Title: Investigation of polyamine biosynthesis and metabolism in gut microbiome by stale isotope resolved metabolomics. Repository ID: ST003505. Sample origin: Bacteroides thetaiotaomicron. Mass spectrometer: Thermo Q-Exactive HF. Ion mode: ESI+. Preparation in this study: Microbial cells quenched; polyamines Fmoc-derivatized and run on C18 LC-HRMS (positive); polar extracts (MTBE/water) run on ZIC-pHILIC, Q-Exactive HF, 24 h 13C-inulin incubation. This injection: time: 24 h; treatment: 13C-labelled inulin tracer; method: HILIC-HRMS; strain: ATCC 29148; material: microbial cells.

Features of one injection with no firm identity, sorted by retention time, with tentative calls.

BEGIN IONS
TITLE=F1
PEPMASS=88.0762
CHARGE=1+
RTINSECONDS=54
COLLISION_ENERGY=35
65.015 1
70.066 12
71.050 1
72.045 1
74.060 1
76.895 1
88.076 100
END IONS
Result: Neutral losses: H2O to 70.066. Fragments with one fitting formula: 71.050 C4H7O+, 70.066 C4H8N+.

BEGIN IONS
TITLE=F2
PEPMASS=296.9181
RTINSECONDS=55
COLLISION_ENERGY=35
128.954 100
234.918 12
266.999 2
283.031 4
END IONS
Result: Likely inorganic or metal-containing ion.

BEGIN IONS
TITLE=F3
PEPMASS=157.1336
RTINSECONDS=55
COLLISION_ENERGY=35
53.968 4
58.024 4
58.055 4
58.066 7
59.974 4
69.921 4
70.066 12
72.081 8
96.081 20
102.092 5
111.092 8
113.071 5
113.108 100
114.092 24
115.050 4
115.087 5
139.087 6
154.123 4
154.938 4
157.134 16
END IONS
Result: Likely formula C8H16N2O ([M+H]+, ion C8H17N2O+).
Peak assignments: m/z 58.066 C3H8N+ loss of C5H9NO | m/z 70.066 C4H8N+ loss of C4H9NO | m/z 72.081 C4H10N+ loss of C4H7NO | m/z 96.081 C6H10N+ loss of C2H7NO | m/z 102.092 C5H12NO+ loss of C3H5N | m/z 111.092 C6H11N2+ loss of C2H6O | m/z 113.071 C5H9N2O+ loss of C3H8 | m/z 113.108 C6H13N2+ loss of C2H4O | m/z 114.092 C6H12NO+ loss of C2H5N | m/z 115.087 C5H11N2O+ loss of C3H6 | m/z 157.134 C8H17N2O+ precursor

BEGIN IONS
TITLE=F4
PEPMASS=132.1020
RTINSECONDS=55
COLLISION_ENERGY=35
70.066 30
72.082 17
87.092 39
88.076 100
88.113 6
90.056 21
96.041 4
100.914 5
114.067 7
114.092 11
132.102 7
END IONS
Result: Likely formula C6H13NO2 ([M+H]+, ion C6H14NO2+).
Peak assignments: m/z 70.066 C4H8N+ loss of C2H6O2 | m/z 72.082 C4H10N+ loss of C2H4O2 | m/z 88.076 C4H10NO+ loss of C2H4O | m/z 88.113 C5H14N+ loss of CO2 | m/z 90.056 C3H8NO2+ loss of C3H6 | m/z 114.092 C6H12NO+ loss of H2O | m/z 132.102 C6H14NO2+ precursor
Ranked candidates for C6H13NO2 [M+H]+: 4-(2-Hydroxyethyl)morpholine, OCCN1CCOCC1: 17% | other: 83%

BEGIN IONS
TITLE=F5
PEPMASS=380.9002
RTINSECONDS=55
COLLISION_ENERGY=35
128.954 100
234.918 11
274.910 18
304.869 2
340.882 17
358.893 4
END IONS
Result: Likely inorganic or metal-containing ion. The spectrum may be mixed.

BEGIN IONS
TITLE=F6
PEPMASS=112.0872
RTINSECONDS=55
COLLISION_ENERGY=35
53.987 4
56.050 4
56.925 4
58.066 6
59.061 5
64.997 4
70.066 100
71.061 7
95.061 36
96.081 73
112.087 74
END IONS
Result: Likely formula C5H9N3 ([M+H]+, ion C5H10N3+).
Peak assignments: m/z 56.050 C3H6N+ loss of C2H4N2 | m/z 58.066 C3H8N+ loss of C2H2N2 | m/z 59.061 C2H7N2+ loss of C3H3N | m/z 70.066 C4H8N+ loss of CH2N2 | m/z 71.061 C3H7N2+ loss of C2H3N | m/z 95.061 C5H7N2+ loss of NH3 | m/z 112.087 C5H10N3+ precursor

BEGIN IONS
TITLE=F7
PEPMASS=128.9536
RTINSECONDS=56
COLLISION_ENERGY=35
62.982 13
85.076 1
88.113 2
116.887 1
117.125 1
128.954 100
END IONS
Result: Not annotated.

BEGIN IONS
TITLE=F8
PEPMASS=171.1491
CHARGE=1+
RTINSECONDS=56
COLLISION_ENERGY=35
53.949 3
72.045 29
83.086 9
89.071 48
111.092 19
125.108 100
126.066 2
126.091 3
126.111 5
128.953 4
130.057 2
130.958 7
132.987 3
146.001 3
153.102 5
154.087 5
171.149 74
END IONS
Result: Likely formula C9H18N2O ([M+H]+, ion C9H19N2O+). The spectrum may be mixed.
Peak assignments: m/z 72.045 C3H6NO+ loss of C6H13N | m/z 83.086 C6H11+ loss of C3H8N2O | m/z 89.071 C3H9N2O+ loss of C6H10 | m/z 111.092 C6H11N2+ loss of C3H8O | m/z 125.108 C7H13N2+ loss of C2H6O | m/z 171.149 C9H19N2O+ precursor

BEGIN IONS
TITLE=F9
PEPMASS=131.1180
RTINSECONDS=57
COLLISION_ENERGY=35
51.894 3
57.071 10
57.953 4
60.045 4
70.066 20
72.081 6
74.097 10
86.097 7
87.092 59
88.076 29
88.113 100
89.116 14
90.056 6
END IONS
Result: Likely formula C6H14N2O ([M+H]+, ion C6H15N2O+).
Peak assignments: m/z 57.071 C4H9+ loss of C2H6N2O | m/z 60.045 C2H6NO+ loss of C4H9N | m/z 70.066 C4H8N+ loss of C2H7NO | m/z 72.081 C4H10N+ loss of C2H5NO | m/z 74.097 C4H12N+ loss of C2H3NO | m/z 86.097 C5H12N+ loss of CH3NO | m/z 87.092 C4H11N2+ loss of C2H4O | m/z 88.076 C4H10NO+ loss of C2H5N | m/z 88.113 C5H14N+ loss of HNCO

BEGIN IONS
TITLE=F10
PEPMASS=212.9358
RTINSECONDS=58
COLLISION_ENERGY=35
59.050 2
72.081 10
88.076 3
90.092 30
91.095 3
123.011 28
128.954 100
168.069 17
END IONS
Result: Unknown.

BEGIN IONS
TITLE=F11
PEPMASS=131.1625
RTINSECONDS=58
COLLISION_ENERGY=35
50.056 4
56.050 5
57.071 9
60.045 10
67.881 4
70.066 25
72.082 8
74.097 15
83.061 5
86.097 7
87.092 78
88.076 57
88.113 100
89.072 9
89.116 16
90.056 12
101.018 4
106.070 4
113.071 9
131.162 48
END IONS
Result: Ion formula C8H20N+; adduct and structure open. What was isolated is the M+1 isotope of that ion. The spectrum may be mixed.

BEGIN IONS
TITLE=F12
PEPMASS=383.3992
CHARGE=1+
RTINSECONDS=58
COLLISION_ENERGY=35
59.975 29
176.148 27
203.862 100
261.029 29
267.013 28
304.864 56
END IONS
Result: Ion formula probably C24H51N2O+. This ion alone may not settle the call. Some main peaks are unassigned, so the spectrum may be mixed.

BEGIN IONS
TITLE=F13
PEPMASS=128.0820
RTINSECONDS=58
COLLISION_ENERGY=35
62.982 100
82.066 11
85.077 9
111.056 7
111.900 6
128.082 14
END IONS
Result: Ion formula C5H10N3O+; adduct and structure open. A better scan would help confirm this. Some main peaks are unassigned, so the spectrum may be mixed.

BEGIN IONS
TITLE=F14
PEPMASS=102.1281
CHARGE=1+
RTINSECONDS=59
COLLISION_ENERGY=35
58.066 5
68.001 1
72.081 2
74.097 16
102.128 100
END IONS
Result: Tentatively Triethylamine, CCN(CC)CC (C6H15N, [M+H]+).
Peak assignments: m/z 58.066 C3H8N+ loss of C3H8 | m/z 72.081 C4H10N+ loss of C2H6 | m/z 74.097 C4H12N+ loss of C2H4 | m/z 102.128 C6H16N+ precursor
Ranked candidates for C6H15N [M+H]+: Triethylamine, CCN(CC)CC: 55% | other: 45%

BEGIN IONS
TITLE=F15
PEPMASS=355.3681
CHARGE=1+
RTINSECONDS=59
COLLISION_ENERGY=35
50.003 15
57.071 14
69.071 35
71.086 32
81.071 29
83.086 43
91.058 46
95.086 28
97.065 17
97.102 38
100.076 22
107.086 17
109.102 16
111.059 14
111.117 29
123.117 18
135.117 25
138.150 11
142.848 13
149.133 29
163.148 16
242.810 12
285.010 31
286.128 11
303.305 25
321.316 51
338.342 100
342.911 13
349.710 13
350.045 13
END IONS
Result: Ion formula C22H47N2O+; adduct and structure open.
Peak assignments: m/z 57.071 C4H9+ | m/z 69.071 C5H9+ | m/z 71.086 C5H11+ | m/z 81.071 C6H9+ | m/z 83.086 C6H11+ | m/z 95.086 C7H11+ | m/z 97.065 C6H9O+ | m/z 97.102 C7H13+ | m/z 100.076 C5H10NO+ | m/z 107.086 C8H11+ | m/z 109.102 C8H13+ | m/z 111.117 C8H15+ | m/z 123.117 C9H15+ | m/z 135.117 C10H15+ | m/z 149.133 C11H17+ | m/z 163.148 C12H19+ loss of C10H28N2O | m/z 338.342 C22H44NO+ loss of NH3
